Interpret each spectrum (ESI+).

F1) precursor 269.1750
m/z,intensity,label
81.0705,366,C6H9+ (loss of C9H16O4)
83.0862,299,C6H11+ (loss of C9H14O4)
93.0704,217,C7H9+ (loss of C8H16O4)
95.0861,602,C7H11+ (loss of C8H14O4)
97.0653,456,C6H9O+ (loss of C9H16O3)
99.0810,204,C6H11O+ (loss of C9H14O3)
107.0859,328,C8H11+ (loss of C7H14O4)
109.1016,1000,C8H13+ (loss of C7H12O4)
113.0602,192,C6H9O2+ (loss of C9H16O2)
121.1014,532,
123.0807,656,
123.1171,767,
127.1121,230,C8H15O+ (loss of C7H10O3)
135.1170,367,
137.0961,336,
137.1325,300,C10H17+ (loss of C5H8O4)
149.1326,303,C11H17+ (loss of C4H8O4)
151.1483,216,C11H19+ (loss of C4H6O4)
172.9896,489,
191.1792,208,C14H23+ (loss of CH2O4)
195.1381,408,C12H19O2+ (loss of C3H6O2)
251.2006,553,
Result: Ion C15H25O4+, likely [M+H]+ of C15H24O4; structure open. It comes off at 357 s.

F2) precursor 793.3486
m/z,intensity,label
87.0447,207,C4H7O2+
95.0861,40,C7H11+
97.0655,108,C6H9O+
99.0446,54,C5H7O2+
99.0810,22,
109.0654,30,
109.1017,28,
111.0808,36,
113.0601,32,
115.0758,28,
121.1014,29,
123.0418,27,
123.0808,86,
137.0962,33,
155.0704,1000,C8H11O3+
173.0812,109,C8H13O4+
191.0911,30,
241.1068,103,
259.1181,141,C12H19O6+
277.1279,23,
345.1544,108,C16H25O8+
431.1924,27,
Result: [M+H]+ of C36H56O19; best candidate, uncertain: CC(O)CC(=O)OC(C)CC(=O)OC(C)CC(=O)OC(C)CC(=O)OC(C)CC(=O)OC(C)CC(=O)OC(C)CC(=O)OC(C)CC(=O)OC(C)CC(=O)O. Class: Carboxylic acids and derivatives. It comes off at 355 s.
Candidates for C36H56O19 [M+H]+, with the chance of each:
- CC(O)CC(=O)OC(C)CC(=O)OC(C)CC(=O)OC(C)CC(=O)OC(C)CC(=O)OC(C)CC(=O)OC(C)CC(=O)OC(C)CC(=O)OC(C)CC(=O)O: 52%
- other: 48%

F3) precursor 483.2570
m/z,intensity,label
95.0861,266,C7H11+
97.0653,559,C6H9O+
99.0445,328,C5H7O2+
101.0602,162,C5H9O2+
109.0653,236,C7H9O+
109.1018,188,C8H13+
111.0808,231,C7H11O+
113.0602,324,C6H9O2+
121.0630,152,C6H10NaO+
121.1018,275,
123.0419,868,
123.0808,1000,
137.0576,471,C6H10NaO2+
137.0963,266,
139.0751,233,C8H11O2+
151.0743,155,C7H12NaO2+
165.0907,149,C10H13O2+
179.1061,194,
181.0841,147,C8H14NaO3+
193.0841,160,C9H14NaO3+
237.1105,273,C11H18NaO4+
483.2549,450,C23H40NaO9+ precursor
Result: Ion formula probably C23H40NaO9+. It comes off at 334 s.

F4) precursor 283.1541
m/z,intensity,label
81.0706,142,C6H9+
83.0861,124,C6H11+
95.0861,394,C7H11+ (loss of C8H12O5)
97.0653,329,C6H9O+ (loss of C9H14O4)
107.0860,197,C8H11+ (loss of C7H12O5)
109.0652,133,C7H9O+ (loss of C8H14O4)
109.1016,359,C8H13+ (loss of C7H10O5)
111.0808,141,C7H11O+ (loss of C8H12O4)
113.0600,129,C6H9O2+ (loss of C9H14O3)
115.0756,119,C6H11O2+ (loss of C9H12O3)
119.0859,166,C9H11+ (loss of C6H12O5)
121.1014,243,
123.0807,1000,
123.1170,183,
125.0963,126,
135.1172,117,
137.0962,235,
139.0755,128,C8H11O2+ (loss of C7H12O3)
149.1327,131,C11H17+ (loss of C4H6O5)
265.1802,122,
265.2164,255,
283.1534,213,C15H23O5+ precursor
Result: Ion C15H23O5+, likely [M+H]+ of C15H22O5; structure open. It comes off at 345 s.
Candidates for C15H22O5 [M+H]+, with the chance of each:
- artemisinin, CC1CCC2C(C)C(=O)OC3OC4(C)CCC1C32OO4: 35%
- CC(C=CC1(O)C2(C)COC1(C)CC(O)C2)=CC(=O)O: 9%
- CC1CCC23OOC(C)(O2)C2OC3(C1)C(C)C(=O)C2C: 5%
- other: 51%

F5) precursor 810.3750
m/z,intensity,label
87.0446,183,C4H7O2+
89.0604,70,C4H9O2+
95.0497,32,
95.0862,27,
97.0653,172,C6H9O+
99.0446,81,C5H7O2+
109.0652,28,
111.0809,34,
113.0602,69,C6H9O2+
115.0758,40,
121.1013,31,
123.0807,139,
125.0967,28,
137.0956,33,
155.0704,1000,C8H11O3+
169.0862,40,
173.0811,130,C8H13O4+
241.1073,171,C12H17O5+
259.1175,209,C12H19O6+
277.1284,43,C12H21O7+
345.1553,174,C16H25O8+
431.1906,78,
Result: Likely CC(O)CC(=O)OC(C)CC(=O)OC(C)CC(=O)OC(C)CC(=O)OC(C)CC(=O)OC(C)CC(=O)OC(C)CC(=O)OC(C)CC(=O)OC(C)CC(=O)O (C36H56O19, [M+NH4]+). Class: Carboxylic acids and derivatives. It comes off at 355 s.
Candidates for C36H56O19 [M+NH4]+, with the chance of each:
- CC(O)CC(=O)OC(C)CC(=O)OC(C)CC(=O)OC(C)CC(=O)OC(C)CC(=O)OC(C)CC(=O)OC(C)CC(=O)OC(C)CC(=O)OC(C)CC(=O)O: 72%
- other: 28%

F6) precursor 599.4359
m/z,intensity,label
81.0707,59,C6H9+
93.0706,53,C7H9+
95.0862,86,C7H11+
97.0654,211,C6H9O+
99.0446,121,C5H7O2+
99.0814,76,C6H11O+
101.0606,57,C5H9O2+
109.0656,68,C7H9O+
111.0809,88,C7H11O+
113.0600,101,C6H9O2+
115.0757,228,C6H11O2+
117.0914,1000,C6H13O2+
123.0423,115,
123.0807,238,
137.0587,74,
137.0966,80,
139.0753,63,C8H11O2+
175.1330,280,C9H19O3+
179.1067,60,C11H15O2+
181.0846,81,
195.1006,61,
233.1740,95,
Result: Likely PPG (10), CC(O)COC(C)COC(C)COC(C)COC(C)COC(C)COC(C)COC(C)COC(C)COC(C)CO (C30H62O11, [M+H]+). Class: Organooxygen compounds. It comes off at 327 s.
Candidates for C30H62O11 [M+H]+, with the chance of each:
- PPG (10), CC(O)COC(C)COC(C)COC(C)COC(C)COC(C)COC(C)COC(C)COC(C)COC(C)CO: 83%
- CC(O)COC(C)COC(C)COC(C)COC(C)COCC(C)OCC(C)OCC(C)OCC(C)OCC(C)O: 7%
- other: 10%

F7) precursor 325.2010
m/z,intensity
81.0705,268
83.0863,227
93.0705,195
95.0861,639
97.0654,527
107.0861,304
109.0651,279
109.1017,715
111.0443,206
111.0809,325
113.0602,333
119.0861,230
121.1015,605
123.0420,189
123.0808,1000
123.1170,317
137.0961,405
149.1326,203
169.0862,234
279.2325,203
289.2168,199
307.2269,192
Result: Formula candidates: C18H29O5+ 0.82. Assuming C18H29O5+: fragments: 169.0862 C9H13O3+, 149.1326 C11H17+, 119.0861 C9H11+, 113.0602 C6H9O2+, 111.0809 C7H11O+, 111.0443 C6H7O2+, 109.1017 C8H13+, 109.0651 C7H9O+, 107.0861 C8H11+, 97.0654 C6H9O+, 95.0861 C7H11+, 93.0705 C7H9+, 83.0863 C6H11+, 81.0705 C6H9+. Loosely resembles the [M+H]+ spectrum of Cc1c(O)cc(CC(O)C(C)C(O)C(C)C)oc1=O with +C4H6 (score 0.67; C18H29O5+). It comes off at 354 s.

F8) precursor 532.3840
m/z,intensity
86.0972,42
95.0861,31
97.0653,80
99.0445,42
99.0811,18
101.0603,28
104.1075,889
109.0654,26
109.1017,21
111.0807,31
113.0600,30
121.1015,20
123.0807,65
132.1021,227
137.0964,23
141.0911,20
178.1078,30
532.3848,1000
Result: Formula candidates: C28H54NO8+ 0.81. Assuming C28H54NO8+: main product ions: 99.0445 C5H7O2+, 97.0653 C6H9O+. It comes off at 346 s.

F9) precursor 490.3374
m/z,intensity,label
79.0549,37,
81.0706,36,
93.0705,39,
95.0861,84,C7H11+
97.0653,260,C6H9O+
99.0444,136,C5H7O2+
99.0810,59,C6H11O+
101.0602,40,C5H9O2+
103.0395,36,
107.0858,39,
109.0652,52,C7H9O+
109.1016,60,C8H13+
111.0810,81,C7H11O+
113.0602,109,C6H9O2+
115.0759,64,C6H11O2+
118.0502,1000,C4H8NO3+
121.1014,59,
123.0806,175,
123.1172,39,
125.0961,36,
137.0962,60,
490.3415,141,C25H48NO8+ precursor
Result: Ion formula probably C25H48NO8+. It comes off at 349 s.

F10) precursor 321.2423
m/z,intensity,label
93.0702,53,C7H9+
95.0861,117,C7H11+
97.0654,49,C6H9O+
107.0860,106,C8H11+
109.0652,58,C7H9O+
109.1016,114,C8H13+
119.0860,63,C9H11+
121.1015,109,
123.0807,195,
123.1169,62,
133.1010,49,C10H13+ (loss of C10H20O3)
135.0809,62,C9H11O+ (loss of C11H22O2)
135.1171,61,
137.0962,63,
149.1327,57,C11H17+ (loss of C9H16O3)
179.1433,95,C12H19O+ (loss of C8H14O2)
191.1431,97,C13H19O+ (loss of C7H14O2)
235.1306,239,
275.2368,266,C19H31O+ (loss of CH2O2)
285.2226,56,C20H29O+ (loss of 2 H2O)
303.2319,1000,C20H31O2+ (loss of H2O)
321.2418,263,C20H33O3+ precursor
Result: [M+H]+ of C20H32O3; a weak lead is 12,15-Epoxy-13,14-dimethyloctadeca-12,14,16-trienoic acid, CC=Cc1oc(CCCCCCCCCCC(=O)O)c(C)c1C or something close to it. It comes off at 347 s.
Candidates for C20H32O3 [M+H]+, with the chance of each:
- 12,15-Epoxy-13,14-dimethyloctadeca-12,14,16-trienoic acid, CC=Cc1oc(CCCCCCCCCCC(=O)O)c(C)c1C: 55%
- 6-Oxocativic acid, CC1=CC(=O)C2C(C)(C)CCCC2(C)C1CCC(C)CC(=O)O: 6%
- other: 39%

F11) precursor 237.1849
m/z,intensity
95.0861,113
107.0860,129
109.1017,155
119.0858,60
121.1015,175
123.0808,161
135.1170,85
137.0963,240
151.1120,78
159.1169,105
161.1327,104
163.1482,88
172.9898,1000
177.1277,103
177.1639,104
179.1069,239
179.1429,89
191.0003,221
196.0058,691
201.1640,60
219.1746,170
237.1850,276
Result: Ion C15H25O2+, likely [M+H]+ of C15H24O2; structure open. It comes off at 329 s.

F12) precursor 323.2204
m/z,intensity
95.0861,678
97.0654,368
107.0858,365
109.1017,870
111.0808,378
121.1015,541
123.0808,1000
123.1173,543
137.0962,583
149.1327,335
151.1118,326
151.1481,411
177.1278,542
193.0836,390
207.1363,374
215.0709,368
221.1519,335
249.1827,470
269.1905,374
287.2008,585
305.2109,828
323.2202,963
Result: Neutral losses: H2O to 305.2109, 2 H2O to 287.2008, 3 H2O to 269.1905. Formula candidates: C19H31O4+ 0.84. Assuming C19H31O4+: assigned ions: 305.2109 C19H29O3+, 287.2008 C19H27O2+, 269.1905 C19H25O+, 177.1278 C12H17O+, 151.1481 C11H19+, 151.1118 C10H15O+, 149.1327 C11H17+, 111.0808 C7H11O+, 109.1017 C8H13+, 107.0858 C8H11+, 97.0654 C6H9O+, 95.0861 C7H11+. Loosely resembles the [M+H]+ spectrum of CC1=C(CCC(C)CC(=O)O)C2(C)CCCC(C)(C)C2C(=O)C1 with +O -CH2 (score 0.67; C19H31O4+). It comes off at 357 s.

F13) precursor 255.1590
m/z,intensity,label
83.0862,387,C6H11+ (loss of C8H12O4)
95.0861,797,C7H11+ (loss of C7H12O4)
97.0653,585,C6H9O+ (loss of C8H14O3)
107.0860,426,C8H11+ (loss of C6H12O4)
109.0654,303,C7H9O+ (loss of C7H14O3)
109.1016,905,C8H13+ (loss of C6H10O4)
111.0444,341,C6H7O2+ (loss of C8H16O2)
111.0808,301,C7H11O+ (loss of C7H12O3)
113.0602,289,C6H9O2+ (loss of C8H14O2)
121.1015,767,
123.0808,1000,
135.1171,366,
137.0962,845,
139.0755,298,C8H11O2+ (loss of C6H12O2)
139.1119,392,C9H15O+ (loss of C5H8O3)
172.9894,606,
179.1068,518,C11H15O2+ (loss of C3H8O2)
191.1794,275,
197.1537,581,C12H21O2+ (loss of C2H2O2)
213.9928,340,
219.1747,324,
237.1849,809,
Result: Ion C14H23O4+, likely [M+H]+ of C14H22O4; structure open. It comes off at 360 s.

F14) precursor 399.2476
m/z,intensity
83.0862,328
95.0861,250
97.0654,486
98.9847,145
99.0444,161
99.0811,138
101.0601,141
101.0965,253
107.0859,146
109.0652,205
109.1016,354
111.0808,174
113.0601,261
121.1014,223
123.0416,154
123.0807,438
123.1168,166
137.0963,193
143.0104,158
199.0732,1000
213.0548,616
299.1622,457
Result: Small ions: 113.0601 C6H9O2+, 111.0808 C7H11O+, 109.1016 C8H13+, 109.0652 C7H9O+, 107.0859 C8H11+, 101.0965 C6H13O+, 101.0601 C5H9O2+, 99.0811 C6H11O+, 99.0444 C5H7O2+, 97.0654 C6H9O+, 95.0861 C7H11+, 83.0862 C6H11+. It comes off at 359 s.

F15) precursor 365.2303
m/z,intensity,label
81.0706,50,C6H9+
95.0862,119,C7H11+
97.0653,90,C6H9O+
99.0443,54,C5H7O2+
107.0858,91,C8H11+
109.0652,85,C7H9O+
109.1016,152,C8H13+
111.0810,93,C7H11O+
113.0602,89,C6H9O2+
119.0858,58,C9H11+
121.1015,127,
123.0807,268,
123.1170,70,
125.0965,59,
133.1015,59,C10H13+
137.0962,104,
139.0754,54,C8H11O2+
149.0962,51,C10H13O+
277.2140,264,C16H30NaO2+ (loss of C3H4O3)
347.2198,321,C19H32NaO4+ (loss of H2O)
347.2587,53,
365.2306,1000,C19H34NaO5+ precursor
Result: Ion formula probably C19H34NaO5+. It comes off at 347 s.
Candidates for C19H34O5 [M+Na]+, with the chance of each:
- CCC1OC(=O)CC(O)C(C)C(O)C(C)CCC(=O)C(C)CC1C: 18%
- CC1CCCC(O)CCCOC(=O)CC(O)C(C)(C)C(=O)C(C)C1: 8%
- CC1CCCOC(=O)CC(O)C(C)C(=O)C(C)C(O)C(C)CCC1: 3%
- other: 71%

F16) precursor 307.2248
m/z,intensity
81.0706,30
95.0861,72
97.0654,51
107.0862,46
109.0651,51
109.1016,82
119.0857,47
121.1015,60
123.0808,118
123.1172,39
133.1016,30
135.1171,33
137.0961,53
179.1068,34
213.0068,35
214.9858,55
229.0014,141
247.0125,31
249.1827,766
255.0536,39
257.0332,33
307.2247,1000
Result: Small ions: 109.1016 C8H13+, 107.0862 C8H11+, 97.0654 C6H9O+, 95.0861 C7H11+. It comes off at 343 s.

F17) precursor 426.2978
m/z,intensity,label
75.0448,463,C3H7O2+
83.0861,76,C6H11+
85.1018,236,C6H13+
95.0861,64,C7H11+
97.0653,134,C6H9O+
97.1016,122,C7H13+
98.9847,289,H4O4P+
99.0444,45,C5H7O2+
109.0654,73,C7H9O+
109.1018,55,C8H13+
111.0809,50,C7H11O+
111.1172,49,C8H15+
113.0601,69,C6H9O2+
121.1017,46,
123.0809,121,
124.0163,70,C2H7NO3P+
142.0266,148,C2H9NO4P+
155.0103,44,C3H8O5P+
173.0214,190,C3H10O6P+
285.2791,85,C18H37O2+ (loss of C2H8NO4P)
383.2560,1000,C18H40O6P+ (loss of C2H5N)
426.3000,224,C20H45NO6P+ precursor
Result: A weak lead: LPE O-15:0, C20H44NO6P, [M+H]+. It comes off at 353 s.

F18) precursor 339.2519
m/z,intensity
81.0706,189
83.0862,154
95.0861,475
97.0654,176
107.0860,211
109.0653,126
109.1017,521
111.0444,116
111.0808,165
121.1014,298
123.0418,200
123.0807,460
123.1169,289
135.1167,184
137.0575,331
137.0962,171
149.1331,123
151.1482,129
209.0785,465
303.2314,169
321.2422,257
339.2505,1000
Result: Neutral losses: H2O to 321.2422, 2 H2O to 303.2314. Small ions: 151.1482 C11H19+, 149.1331 C11H17+, 111.0808 C7H11O+, 111.0444 C6H7O2+, 109.1017 C8H13+, 109.0653 C7H9O+, 107.0860 C8H11+, 97.0654 C6H9O+, 95.0861 C7H11+, 83.0862 C6H11+, 81.0706 C6H9+. It comes off at 361 s.

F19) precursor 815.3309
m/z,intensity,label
95.0862,102,C7H11+
97.0654,201,C6H9O+
99.0446,122,C5H7O2+
111.0809,76,C7H11O+
113.0602,73,C6H9O2+
115.0757,73,C6H11O2+
123.0424,141,
123.0807,249,
137.0580,65,C6H10NaO2+
195.0630,621,C8H12NaO4+
213.0730,147,
281.0997,910,C12H18NaO6+
299.1115,141,C12H20NaO7+
367.1372,438,C16H24NaO8+
385.1479,117,C16H26NaO9+
453.1722,218,
471.1833,89,
539.2134,112,
557.2221,96,C24H38NaO13+
625.2415,67,
643.2603,64,
815.3313,1000,C36H56NaO19+ precursor
Result: Likely CC(O)CC(=O)OC(C)CC(=O)OC(C)CC(=O)OC(C)CC(=O)OC(C)CC(=O)OC(C)CC(=O)OC(C)CC(=O)OC(C)CC(=O)OC(C)CC(=O)O (C36H56O19, [M+Na]+). Class: Carboxylic acids and derivatives. It comes off at 354 s.
Candidates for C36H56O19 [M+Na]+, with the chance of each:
- CC(O)CC(=O)OC(C)CC(=O)OC(C)CC(=O)OC(C)CC(=O)OC(C)CC(=O)OC(C)CC(=O)OC(C)CC(=O)OC(C)CC(=O)OC(C)CC(=O)O: 74%
- other: 26%

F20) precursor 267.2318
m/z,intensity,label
81.0705,113,C6H9+ (loss of C11H22O2)
83.0862,146,C6H11+ (loss of C11H20O2)
85.0654,164,C5H9O+ (loss of C12H22O)
95.0861,400,C7H11+ (loss of C10H20O2)
107.0859,336,C8H11+ (loss of C9H20O2)
109.0652,108,C7H9O+ (loss of C10H22O)
109.1016,1000,C8H13+ (loss of C9H18O2)
119.0858,147,C9H11+ (loss of C8H20O2)
121.1015,342,
123.0807,305,
123.1171,389,
125.0963,119,
127.1120,158,C8H15O+ (loss of C9H16O)
135.1170,330,
137.0962,94,
151.1481,101,C11H19+ (loss of C6H12O2)
161.1326,115,
169.0860,94,
175.1483,118,
191.1796,227,C14H23+ (loss of C3H8O2)
231.2108,241,C17H27+ (loss of 2 H2O)
249.1850,132,
Result: Ion C17H31O2+, likely [M+H]+ of C17H30O2; structure open. It comes off at 344 s.

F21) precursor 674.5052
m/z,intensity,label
89.0602,80,C4H9O2+
95.0862,65,C7H11+
97.0652,261,C6H9O+
99.0444,109,C5H7O2+
99.0810,93,C6H11O+
101.0602,50,C5H9O2+
101.0964,63,C6H13O+
109.0652,55,C7H9O+
111.0807,71,C7H11O+
113.0600,84,C6H9O2+
115.0757,224,C6H11O2+
117.0913,1000,C6H13O2+
121.1014,45,
123.0420,67,
123.0806,212,
137.0961,61,
139.0753,47,C8H11O2+
169.0862,43,C9H13O3+
172.9896,49,
175.1329,430,C9H19O3+
233.1745,185,
291.2159,46,
Result: [M+NH4]+ of C33H68O12; best candidate, uncertain: PPG (11), CC(O)COC(C)COC(C)COC(C)COC(C)COC(C)COC(C)COC(C)COC(C)COC(C)COC(C)CO. Class: Organooxygen compounds. It comes off at 341 s.
Candidates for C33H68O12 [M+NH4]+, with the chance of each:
- PPG (11), CC(O)COC(C)COC(C)COC(C)COC(C)COC(C)COC(C)COC(C)COC(C)COC(C)COC(C)CO: 66%
- other: 34%

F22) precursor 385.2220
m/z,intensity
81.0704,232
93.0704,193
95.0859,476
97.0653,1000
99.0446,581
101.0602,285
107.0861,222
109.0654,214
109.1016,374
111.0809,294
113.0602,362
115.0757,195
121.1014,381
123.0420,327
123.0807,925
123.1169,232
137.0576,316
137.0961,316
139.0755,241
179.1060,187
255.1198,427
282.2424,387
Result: Formula candidates: C20H33O7+ 0.56. Assuming C20H33O7+: fragments: 139.0755 C8H11O2+, 115.0757 C6H11O2+, 113.0602 C6H9O2+, 111.0809 C7H11O+, 109.1016 C8H13+, 109.0654 C7H9O+, 107.0861 C8H11+, 101.0602 C5H9O2+, 99.0446 C5H7O2+, 97.0653 C6H9O+, 95.0859 C7H11+, 93.0704 C7H9+, 81.0704 C6H9+. It comes off at 348 s.

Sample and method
Acquired on: Q Exactive
This injection: run type: blank; method: C18 reverse phase, ESI positive, Q Exactive, microflow
Title: 09182020 Mouse diet study microflow
Keywords: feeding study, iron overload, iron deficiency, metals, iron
